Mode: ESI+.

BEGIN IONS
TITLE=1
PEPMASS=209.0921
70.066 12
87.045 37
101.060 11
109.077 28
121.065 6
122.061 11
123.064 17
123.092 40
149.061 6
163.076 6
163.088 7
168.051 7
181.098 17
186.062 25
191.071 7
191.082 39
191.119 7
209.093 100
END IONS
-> Ion C10H13N2O3+, likely [M+H]+ of C10H12N2O3; structure open. Energy setting: 30.

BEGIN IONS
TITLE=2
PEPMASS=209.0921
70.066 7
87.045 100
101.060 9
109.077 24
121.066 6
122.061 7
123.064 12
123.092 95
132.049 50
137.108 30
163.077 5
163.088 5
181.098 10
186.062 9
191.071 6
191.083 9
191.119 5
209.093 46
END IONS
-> Best ion formula, uncertain: C10H13N2O3+. Energy setting: 30.

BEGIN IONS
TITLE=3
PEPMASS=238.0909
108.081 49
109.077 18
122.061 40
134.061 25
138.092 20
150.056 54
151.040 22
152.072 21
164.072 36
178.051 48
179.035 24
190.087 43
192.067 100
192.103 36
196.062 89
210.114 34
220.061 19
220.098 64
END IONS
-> Losses from the precursor: CH4S to 190.087. Fragments with one fitting formula: 152.072 C8H10NO2+, 138.092 C8H12NO+, 122.061 C7H8NO+, 108.081 C7H10N+. Energy setting: 30.

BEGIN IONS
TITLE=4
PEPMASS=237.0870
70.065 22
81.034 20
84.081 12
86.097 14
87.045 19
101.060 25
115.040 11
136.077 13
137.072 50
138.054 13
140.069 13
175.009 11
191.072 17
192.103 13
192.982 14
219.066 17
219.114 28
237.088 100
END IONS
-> Best ion formula, uncertain: C11H13N2O4+. This spectrum alone may not be enough to confirm it. Energy setting: 30.

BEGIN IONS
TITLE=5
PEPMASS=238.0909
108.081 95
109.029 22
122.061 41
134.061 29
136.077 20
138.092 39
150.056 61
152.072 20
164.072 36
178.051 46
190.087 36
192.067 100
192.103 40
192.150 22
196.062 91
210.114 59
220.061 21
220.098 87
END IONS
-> Losses from the precursor: CH4S to 190.087. Fragments with one fitting formula: 152.072 C8H10NO2+, 138.092 C8H12NO+, 136.077 C8H10NO+, 122.061 C7H8NO+, 109.029 C6H5O2+, 108.081 C7H10N+. Energy setting: 30.

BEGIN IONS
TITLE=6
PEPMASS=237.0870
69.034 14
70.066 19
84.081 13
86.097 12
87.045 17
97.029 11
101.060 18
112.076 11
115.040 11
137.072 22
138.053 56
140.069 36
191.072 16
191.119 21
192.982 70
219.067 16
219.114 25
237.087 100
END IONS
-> Fragments with one fitting formula: 137.072 C7H9N2O+, 112.076 C6H10NO+, 101.060 C5H9O2+, 87.045 C4H7O2+, 86.097 C5H12N+, 84.081 C5H10N+, 70.066 C4H8N+, 69.034 C4H5O+. Energy setting: 30.

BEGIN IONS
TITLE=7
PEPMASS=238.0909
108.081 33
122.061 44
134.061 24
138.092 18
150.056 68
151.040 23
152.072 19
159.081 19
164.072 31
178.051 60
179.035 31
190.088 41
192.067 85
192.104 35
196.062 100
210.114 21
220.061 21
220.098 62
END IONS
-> Losses from the precursor: CH4S to 190.088. Fragments with one fitting formula: 152.072 C8H10NO2+, 138.092 C8H12NO+, 122.061 C7H8NO+, 108.081 C7H10N+. Energy setting: 30.

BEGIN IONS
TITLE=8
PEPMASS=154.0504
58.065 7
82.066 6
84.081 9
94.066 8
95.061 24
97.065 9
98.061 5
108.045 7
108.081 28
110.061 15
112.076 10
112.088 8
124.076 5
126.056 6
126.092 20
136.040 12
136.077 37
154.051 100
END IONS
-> Ion C7H8NO3+, likely [M+H]+ of C7H7NO3; structure open. Energy setting: 40.

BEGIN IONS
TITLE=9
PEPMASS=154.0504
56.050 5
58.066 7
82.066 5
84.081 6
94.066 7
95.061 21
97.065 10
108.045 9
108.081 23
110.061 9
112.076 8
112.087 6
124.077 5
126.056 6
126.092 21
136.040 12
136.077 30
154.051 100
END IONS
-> Peaks explained: 136.040 C7H6NO2+, 110.061 C6H8NO+, 108.045 C6H6NO+. Ion C7H8NO3+, likely [M+H]+ of C7H7NO3; structure open. Energy setting: 40.

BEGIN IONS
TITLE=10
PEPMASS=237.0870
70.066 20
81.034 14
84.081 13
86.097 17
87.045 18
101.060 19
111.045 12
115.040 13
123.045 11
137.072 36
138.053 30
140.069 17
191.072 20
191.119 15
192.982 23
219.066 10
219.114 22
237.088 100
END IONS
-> Best ion formula, uncertain: C11H13N2O4+. This spectrum alone may not be enough to confirm it. Energy setting: 30.

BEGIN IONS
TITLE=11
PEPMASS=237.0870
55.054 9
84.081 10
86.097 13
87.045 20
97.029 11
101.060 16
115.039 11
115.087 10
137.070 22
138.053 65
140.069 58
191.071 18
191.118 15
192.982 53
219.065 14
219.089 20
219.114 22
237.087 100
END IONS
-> Fragments with one fitting formula: 115.087 C5H11N2O+, 115.039 C5H7O3+, 101.060 C5H9O2+, 97.029 C5H5O2+, 87.045 C4H7O2+, 84.081 C5H10N+, 55.054 C4H7+. Energy setting: 30.

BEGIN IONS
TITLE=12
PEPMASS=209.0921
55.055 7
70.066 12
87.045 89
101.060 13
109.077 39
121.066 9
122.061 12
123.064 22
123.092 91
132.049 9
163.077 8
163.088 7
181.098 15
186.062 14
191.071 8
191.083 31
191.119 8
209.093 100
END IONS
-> Ion C10H13N2O3+, likely [M+H]+ of C10H12N2O3; structure open. Energy setting: 30.

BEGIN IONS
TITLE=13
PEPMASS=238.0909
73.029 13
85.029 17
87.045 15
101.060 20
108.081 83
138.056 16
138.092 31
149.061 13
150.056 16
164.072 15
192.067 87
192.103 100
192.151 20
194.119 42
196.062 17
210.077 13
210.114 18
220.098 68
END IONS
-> Fragments with one fitting formula: 138.092 C8H12NO+, 138.056 C7H8NO2+, 108.081 C7H10N+, 101.060 C5H9O2+, 87.045 C4H7O2+, 85.029 C4H5O2+, 73.029 C3H5O2+. Energy setting: 30.

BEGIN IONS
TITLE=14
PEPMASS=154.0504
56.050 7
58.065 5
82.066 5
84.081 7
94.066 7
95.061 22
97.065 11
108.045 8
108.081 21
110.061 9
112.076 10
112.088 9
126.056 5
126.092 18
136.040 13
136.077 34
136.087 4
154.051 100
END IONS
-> Ion C7H8NO3+, likely [M+H]+ of C7H7NO3; structure open. Energy setting: 40.

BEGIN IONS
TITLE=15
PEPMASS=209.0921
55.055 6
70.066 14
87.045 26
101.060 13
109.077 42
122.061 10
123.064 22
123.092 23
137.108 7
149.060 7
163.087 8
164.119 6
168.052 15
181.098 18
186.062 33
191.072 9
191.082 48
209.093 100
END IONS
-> Main product ions: 191.082 C10H11N2O2+, 109.077 C6H9N2+, 87.045 C4H7O2+. Ion C10H13N2O3+, likely [M+H]+ of C10H12N2O3; structure open. Energy setting: 30.

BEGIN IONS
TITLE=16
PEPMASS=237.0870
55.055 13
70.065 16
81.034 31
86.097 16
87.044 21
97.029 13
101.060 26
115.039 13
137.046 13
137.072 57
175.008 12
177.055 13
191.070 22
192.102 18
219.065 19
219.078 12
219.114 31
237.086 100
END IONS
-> Losses from the precursor: H2O to 219.078. Fragments with one fitting formula: 137.072 C7H9N2O+, 101.060 C5H9O2+, 97.029 C5H5O2+, 87.044 C4H7O2+, 81.034 C5H5O+, 70.065 C4H8N+, 55.055 C4H7+. Energy setting: 30.

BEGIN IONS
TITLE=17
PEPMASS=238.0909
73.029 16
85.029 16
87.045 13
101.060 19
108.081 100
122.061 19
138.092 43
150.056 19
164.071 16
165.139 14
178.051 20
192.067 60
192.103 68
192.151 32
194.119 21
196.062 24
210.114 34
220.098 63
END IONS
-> Fragments with one fitting formula: 138.092 C8H12NO+, 122.061 C7H8NO+, 108.081 C7H10N+, 101.060 C5H9O2+, 87.045 C4H7O2+, 85.029 C4H5O2+, 73.029 C3H5O2+. Energy setting: 30.

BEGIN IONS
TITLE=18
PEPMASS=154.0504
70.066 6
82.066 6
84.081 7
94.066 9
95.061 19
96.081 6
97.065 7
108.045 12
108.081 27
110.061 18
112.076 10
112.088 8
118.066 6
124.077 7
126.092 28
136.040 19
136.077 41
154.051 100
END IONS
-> Ion C7H8NO3+, likely [M+H]+ of C7H7NO3; structure open. Energy setting: 40.

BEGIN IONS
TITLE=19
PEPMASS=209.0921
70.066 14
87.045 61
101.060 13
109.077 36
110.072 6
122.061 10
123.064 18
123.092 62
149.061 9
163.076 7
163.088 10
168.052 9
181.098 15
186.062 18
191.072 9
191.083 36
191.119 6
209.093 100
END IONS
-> Ion C10H13N2O3+, likely [M+H]+ of C10H12N2O3; structure open. Energy setting: 30.

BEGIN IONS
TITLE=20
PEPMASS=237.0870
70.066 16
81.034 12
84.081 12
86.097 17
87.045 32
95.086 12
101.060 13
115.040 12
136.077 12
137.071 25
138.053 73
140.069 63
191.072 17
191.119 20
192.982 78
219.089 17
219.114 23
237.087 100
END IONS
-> Fragments with one fitting formula: 136.077 C8H10NO+, 115.040 C5H7O3+, 101.060 C5H9O2+, 95.086 C7H11+, 87.045 C4H7O2+, 86.097 C5H12N+, 81.034 C5H5O+, 70.066 C4H8N+. Energy setting: 30.

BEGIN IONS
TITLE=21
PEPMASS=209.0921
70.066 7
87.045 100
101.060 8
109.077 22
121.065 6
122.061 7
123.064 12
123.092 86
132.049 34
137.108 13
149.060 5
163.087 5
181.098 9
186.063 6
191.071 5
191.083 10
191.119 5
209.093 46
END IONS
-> Ion C10H13N2O3+, likely [M+H]+ of C10H12N2O3; structure open. Energy setting: 30.

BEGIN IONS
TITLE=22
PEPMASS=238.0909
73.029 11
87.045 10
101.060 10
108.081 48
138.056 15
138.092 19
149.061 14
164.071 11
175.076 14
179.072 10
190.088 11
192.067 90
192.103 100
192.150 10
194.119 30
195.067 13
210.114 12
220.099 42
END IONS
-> Losses from the precursor: CH4S to 190.088. Fragments with one fitting formula: 138.092 C8H12NO+, 138.056 C7H8NO2+, 108.081 C7H10N+, 101.060 C5H9O2+, 87.045 C4H7O2+, 73.029 C3H5O2+. Energy setting: 30.

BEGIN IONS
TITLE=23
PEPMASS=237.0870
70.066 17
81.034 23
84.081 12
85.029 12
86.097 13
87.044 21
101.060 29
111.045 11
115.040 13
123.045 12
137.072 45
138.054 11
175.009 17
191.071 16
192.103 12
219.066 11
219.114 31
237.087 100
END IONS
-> Best ion formula, uncertain: C9H14N2NaO4+. Energy setting: 30.

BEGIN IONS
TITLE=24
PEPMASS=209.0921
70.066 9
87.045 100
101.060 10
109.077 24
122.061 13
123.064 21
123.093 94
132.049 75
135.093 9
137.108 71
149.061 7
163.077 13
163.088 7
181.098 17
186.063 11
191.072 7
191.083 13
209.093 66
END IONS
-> Ion C10H13N2O3+, likely [M+H]+ of C10H12N2O3; structure open. Energy setting: 30.

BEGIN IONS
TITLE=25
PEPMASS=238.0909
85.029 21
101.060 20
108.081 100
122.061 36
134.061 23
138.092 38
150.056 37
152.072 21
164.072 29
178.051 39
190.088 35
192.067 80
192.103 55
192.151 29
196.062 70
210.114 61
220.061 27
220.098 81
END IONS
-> Losses from the precursor: CH4S to 190.088. Fragments with one fitting formula: 152.072 C8H10NO2+, 138.092 C8H12NO+, 122.061 C7H8NO+, 108.081 C7H10N+, 101.060 C5H9O2+, 85.029 C4H5O2+. Energy setting: 30.

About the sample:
MS platform: Thermo Orbitrap Exploris 480
Clinical group: healthy control
Extract: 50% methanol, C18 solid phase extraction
Material: feces
This injection: sample source: Fecal sample; chromatography: Reversed phase; CORTECS UPLC T3 (50 x 2.1mm, 1.6um)
Data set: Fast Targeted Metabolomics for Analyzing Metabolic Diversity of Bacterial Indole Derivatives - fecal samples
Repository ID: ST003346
